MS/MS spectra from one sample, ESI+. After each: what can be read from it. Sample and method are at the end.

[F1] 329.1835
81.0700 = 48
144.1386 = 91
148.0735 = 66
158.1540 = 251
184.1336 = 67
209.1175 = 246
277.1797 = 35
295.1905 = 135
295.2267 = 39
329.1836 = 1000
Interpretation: Tentative composition C17H26N2NaO3+. This ion alone may not settle the call. Retention 3.7 min.
Peak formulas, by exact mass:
- 329.1836 precursor
- 277.1797 C17H25O3+ (loss of HN2Na)
- 209.1175 C12H17O3+
- 184.1336 C10H18NO2+
- 158.1540 C9H20NO+
- 148.0735 C7H11NNaO+
- 144.1386 C8H18NO+
- 81.0700 C6H9+

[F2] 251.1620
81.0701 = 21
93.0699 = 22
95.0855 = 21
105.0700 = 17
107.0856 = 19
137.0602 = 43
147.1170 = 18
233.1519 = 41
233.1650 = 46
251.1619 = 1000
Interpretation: Tentative composition C13H24NaO3+. Retention 3.7 min.
Peak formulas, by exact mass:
- 251.1619 precursor
- 233.1519 C13H22NaO2+ (loss of H2O)
- 147.1170 C11H15+
- 107.0856 C8H11+
- 105.0700 C8H9+
- 95.0855 C7H11+
- 93.0699 C7H9+
- 81.0701 C6H9+

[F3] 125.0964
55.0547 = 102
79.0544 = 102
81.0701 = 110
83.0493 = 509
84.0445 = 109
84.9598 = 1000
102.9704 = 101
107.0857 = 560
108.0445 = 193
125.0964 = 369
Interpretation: Ion C8H13O+, likely [M+H]+ of C8H12O; structure open. Retention 3.7 min.

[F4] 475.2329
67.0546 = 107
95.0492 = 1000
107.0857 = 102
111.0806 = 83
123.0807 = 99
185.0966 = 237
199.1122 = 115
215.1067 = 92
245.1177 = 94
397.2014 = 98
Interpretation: Ion C26H35O8+, likely [M+H]+ of C26H34O8; structure open. Retention 3.7 min.
Peak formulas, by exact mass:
- 397.2014 C24H29O5+ (loss of C2H6O3)
- 245.1177 C15H17O3+
- 215.1067 C14H15O2+
- 199.1122 C14H15O+
- 185.0966 C13H13O+
- 123.0807 C8H11O+
- 111.0806 C7H11O+
- 107.0857 C8H11+
- 95.0492 C6H7O+
- 67.0546 C5H7+

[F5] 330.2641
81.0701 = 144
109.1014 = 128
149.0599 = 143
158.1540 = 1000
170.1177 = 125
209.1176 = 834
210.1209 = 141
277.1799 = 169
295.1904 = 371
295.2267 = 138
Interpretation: Ion C18H36NO4+, likely [M+H]+ of C18H35NO4; structure open. Retention 3.7 min.
Peak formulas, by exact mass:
- 295.2267 C18H31O3+ (loss of H2O + NH3)
- 170.1177 C9H16NO2+
- 158.1540 C9H20NO+
- 149.0599 C9H9O2+
- 109.1014 C8H13+
- 81.0701 C6H9+

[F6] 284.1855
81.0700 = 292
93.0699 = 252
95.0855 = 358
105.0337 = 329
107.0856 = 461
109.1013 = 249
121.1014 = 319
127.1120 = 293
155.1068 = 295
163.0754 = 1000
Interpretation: Ion C15H26NO4+, likely [M+NH4]+ of C15H22O4; structure open. Retention 3.7 min.
Peak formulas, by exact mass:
- 155.1068 C9H15O2+
- 127.1120 C8H15O+
- 121.1014 C9H13+
- 109.1013 C8H13+
- 107.0856 C8H11+
- 105.0337 C7H5O+
- 95.0855 C7H11+
- 93.0699 C7H9+
- 81.0700 C6H9+

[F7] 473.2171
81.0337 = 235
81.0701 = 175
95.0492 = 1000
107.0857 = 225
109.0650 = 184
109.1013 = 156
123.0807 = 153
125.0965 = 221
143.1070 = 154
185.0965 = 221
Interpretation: Ion C26H33O8+, likely [M+H]+ of C26H32O8; structure open. Retention 3.8 min.
Peak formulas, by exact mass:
- 185.0965 C13H13O+
- 143.1070 C8H15O2+
- 125.0965 C8H13O+
- 123.0807 C8H11O+
- 109.1013 C8H13+
- 109.0650 C7H9O+
- 107.0857 C8H11+
- 95.0492 C6H7O+
- 81.0701 C6H9+
- 81.0337 C5H5O+

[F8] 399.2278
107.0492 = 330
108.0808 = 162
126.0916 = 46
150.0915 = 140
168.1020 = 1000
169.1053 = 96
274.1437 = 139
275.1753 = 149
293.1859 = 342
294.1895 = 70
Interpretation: Ion C23H31N2O4+, likely [M+H]+ of C23H30N2O4; structure open. Retention 3.8 min.
Peak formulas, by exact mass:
- 293.1859 C16H25N2O3+
- 275.1753 C16H23N2O2+
- 274.1437 C16H20NO3+
- 168.1020 C9H14NO2+
- 150.0915 C9H12NO+
- 126.0916 C7H12NO+
- 108.0808 C7H10N+
- 107.0492 C7H7O+

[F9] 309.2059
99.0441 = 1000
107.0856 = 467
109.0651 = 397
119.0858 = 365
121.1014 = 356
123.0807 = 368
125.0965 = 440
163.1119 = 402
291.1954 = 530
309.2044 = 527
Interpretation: Precursor loses H2O to 291.1954. Low-mass fragments fit 163.1119 C11H15O+, 125.0965 C8H13O+, 123.0807 C8H11O+, 121.1014 C9H13+, 119.0858 C9H11+, 109.0651 C7H9O+, 107.0856 C8H11+, 99.0441 C5H7O2+. No confident formula. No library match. Retention 3.8 min.

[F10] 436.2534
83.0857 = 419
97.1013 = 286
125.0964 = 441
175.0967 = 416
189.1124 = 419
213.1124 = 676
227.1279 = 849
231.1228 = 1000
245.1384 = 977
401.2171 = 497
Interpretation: Tentative composition C20H38NO9+. Retention 3.8 min.
Peak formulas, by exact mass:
- 401.2171 C20H33O8+ (loss of H2O + NH3)
- 245.1384 C12H21O5+
- 231.1228 C11H19O5+
- 227.1279 C12H19O4+
- 213.1124 C11H17O4+
- 189.1124 C9H17O4+
- 175.0967 C8H15O4+
- 125.0964 C8H13O+
- 97.1013 C7H13+
- 83.0857 C6H11+

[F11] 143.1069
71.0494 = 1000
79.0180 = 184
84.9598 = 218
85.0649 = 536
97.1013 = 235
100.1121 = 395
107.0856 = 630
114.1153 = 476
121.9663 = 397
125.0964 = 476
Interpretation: Ion C8H15O2+, likely [M+H]+ of C8H14O2; structure open. Retention 3.8 min.
Peak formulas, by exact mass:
- 125.0964 C8H13O+ (loss of H2O)
- 107.0856 C8H11+ (loss of 2 H2O)
- 97.1013 C7H13+ (loss of CH2O2)
- 85.0649 C5H9O+ (loss of C3H6O)
- 71.0494 C4H7O+ (loss of C4H8O)

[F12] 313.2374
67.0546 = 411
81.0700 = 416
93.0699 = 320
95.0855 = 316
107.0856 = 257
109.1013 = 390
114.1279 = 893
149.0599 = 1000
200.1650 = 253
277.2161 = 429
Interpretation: Ion C18H33O4+, likely [M+H]+ of C18H32O4; structure open. Retention 3.9 min.
Peak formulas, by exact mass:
- 277.2161 C18H29O2+ (loss of 2 H2O)
- 149.0599 C9H9O2+
- 109.1013 C8H13+
- 107.0856 C8H11+
- 95.0855 C7H11+
- 93.0699 C7H9+
- 81.0700 C6H9+
- 67.0546 C5H7+

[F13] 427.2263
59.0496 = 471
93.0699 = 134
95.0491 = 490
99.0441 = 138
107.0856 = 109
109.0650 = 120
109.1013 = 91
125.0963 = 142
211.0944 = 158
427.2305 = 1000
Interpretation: Low-mass fragments fit 125.0963 C8H13O+, 109.1013 C8H13+, 109.0650 C7H9O+, 107.0856 C8H11+, 99.0441 C5H7O2+, 95.0491 C6H7O+, 93.0699 C7H9+, 59.0496 C3H7O+. No confident formula. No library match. Retention 3.9 min.

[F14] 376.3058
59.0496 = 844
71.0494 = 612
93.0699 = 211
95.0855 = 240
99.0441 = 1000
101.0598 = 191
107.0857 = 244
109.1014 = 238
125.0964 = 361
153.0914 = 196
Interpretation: Ion C20H42NO5+, likely [M+NH4]+ of C20H38O5; structure open. Retention 3.9 min.
Peak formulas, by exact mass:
- 153.0914 C9H13O2+
- 125.0964 C8H13O+
- 109.1014 C8H13+
- 107.0857 C8H11+
- 101.0598 C5H9O2+
- 99.0441 C5H7O2+
- 95.0855 C7H11+
- 93.0699 C7H9+
- 71.0494 C4H7O+
- 59.0496 C3H7O+

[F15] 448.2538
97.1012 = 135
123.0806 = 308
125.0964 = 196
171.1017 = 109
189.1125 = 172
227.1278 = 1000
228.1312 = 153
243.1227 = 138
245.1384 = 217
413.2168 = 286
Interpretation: Tentative composition C21H38NO9+. Retention 3.9 min.
Peak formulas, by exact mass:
- 413.2168 C21H33O8+ (loss of H2O + NH3)
- 245.1384 C12H21O5+
- 243.1227 C12H19O5+
- 227.1278 C12H19O4+
- 189.1125 C9H17O4+
- 171.1017 C9H15O3+
- 125.0964 C8H13O+
- 123.0806 C8H11O+
- 97.1012 C7H13+

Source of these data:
Source: Homo sapiens
Acquired on: Q Exactive
Study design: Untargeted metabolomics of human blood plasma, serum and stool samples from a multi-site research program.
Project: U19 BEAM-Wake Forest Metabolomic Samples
